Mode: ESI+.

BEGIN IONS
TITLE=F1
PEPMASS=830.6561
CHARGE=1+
59.0494 22 C3H7O+
69.0699 10 C5H9+
71.0856 79 C5H11+
73.0648 25 C4H9O+
83.0855 12 C6H11+
85.1012 49 C6H13+
87.0441 19 C4H7O2+
89.0597 100 C4H9O2+
97.1012 18 C7H13+
99.1167 8 C7H15+
111.1166 10 C8H15+
117.0910 36 C6H13O2+
130.0866 10
133.0858 23 C6H13O3+
175.1331 7 C9H19O3+
177.1121 15 C8H17O4+
285.2792 19 C18H37O2+
329.3046 13 C20H41O3+
END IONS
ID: Ion formula probably C43H92NO13+. Estimated probability 0.70. tR 9.1 min.

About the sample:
Source given for the study: built environment
Mass spectrometer: Q Exactive
Preparation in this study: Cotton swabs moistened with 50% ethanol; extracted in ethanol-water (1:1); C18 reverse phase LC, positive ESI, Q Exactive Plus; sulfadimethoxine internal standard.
Setting: research building
Extract: 50% ethanol
Material: plastic surface swab
Surface location: buildingMap
Method: C18 positive ESI Q Exactive Plus
Title: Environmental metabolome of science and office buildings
